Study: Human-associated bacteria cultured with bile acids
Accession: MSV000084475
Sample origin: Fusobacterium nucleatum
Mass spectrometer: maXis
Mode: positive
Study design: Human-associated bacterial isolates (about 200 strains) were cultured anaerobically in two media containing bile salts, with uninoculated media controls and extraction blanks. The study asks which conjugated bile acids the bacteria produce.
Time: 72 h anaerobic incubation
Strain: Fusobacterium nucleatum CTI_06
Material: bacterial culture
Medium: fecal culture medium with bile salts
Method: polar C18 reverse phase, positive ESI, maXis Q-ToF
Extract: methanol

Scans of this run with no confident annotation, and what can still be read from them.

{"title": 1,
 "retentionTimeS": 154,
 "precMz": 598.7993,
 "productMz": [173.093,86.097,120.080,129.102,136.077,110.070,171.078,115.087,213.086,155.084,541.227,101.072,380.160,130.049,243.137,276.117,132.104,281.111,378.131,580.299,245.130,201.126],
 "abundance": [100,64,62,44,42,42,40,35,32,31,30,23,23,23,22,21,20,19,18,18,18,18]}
Small ions: 136.077 C8H10NO+, 120.080 C8H10N+, 115.087 C5H11N2O+, 101.072 C4H9N2O+, 86.097 C5H12N+. No confident formula. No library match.

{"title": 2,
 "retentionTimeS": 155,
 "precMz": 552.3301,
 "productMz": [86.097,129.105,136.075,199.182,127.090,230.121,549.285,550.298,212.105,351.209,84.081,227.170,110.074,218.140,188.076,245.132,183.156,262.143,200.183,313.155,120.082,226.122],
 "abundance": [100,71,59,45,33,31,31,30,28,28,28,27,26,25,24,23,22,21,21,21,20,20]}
Small ions: 120.082 C8H10N+, 86.097 C5H12N+, 84.081 C5H10N+. No confident formula. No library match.

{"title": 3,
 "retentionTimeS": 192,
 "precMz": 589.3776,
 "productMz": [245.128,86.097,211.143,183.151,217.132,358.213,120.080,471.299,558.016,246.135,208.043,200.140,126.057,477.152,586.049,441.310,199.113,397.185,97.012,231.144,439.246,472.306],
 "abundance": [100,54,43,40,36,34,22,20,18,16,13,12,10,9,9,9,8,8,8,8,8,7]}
Best ion formula, uncertain: C31H50N5O6+. The selected precursor is its M+1 isotope peak. Estimated probability 0.60.

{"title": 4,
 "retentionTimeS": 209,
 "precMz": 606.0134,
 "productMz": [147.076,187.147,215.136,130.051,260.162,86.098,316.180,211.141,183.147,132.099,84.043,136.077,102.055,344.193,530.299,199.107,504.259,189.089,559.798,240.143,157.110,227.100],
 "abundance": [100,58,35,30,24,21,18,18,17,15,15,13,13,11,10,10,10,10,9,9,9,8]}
Small ions: 147.076 C5H11N2O3+, 136.077 C8H10NO+, 130.051 C5H8NO3+, 102.055 C4H8NO2+. No confident formula. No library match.

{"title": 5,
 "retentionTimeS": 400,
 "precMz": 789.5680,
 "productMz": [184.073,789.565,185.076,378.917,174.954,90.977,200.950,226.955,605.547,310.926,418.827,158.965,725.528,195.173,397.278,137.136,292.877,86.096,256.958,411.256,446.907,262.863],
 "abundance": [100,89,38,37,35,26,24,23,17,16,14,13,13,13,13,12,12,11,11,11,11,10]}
Small ions: 86.096 C5H12N+. No confident formula. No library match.
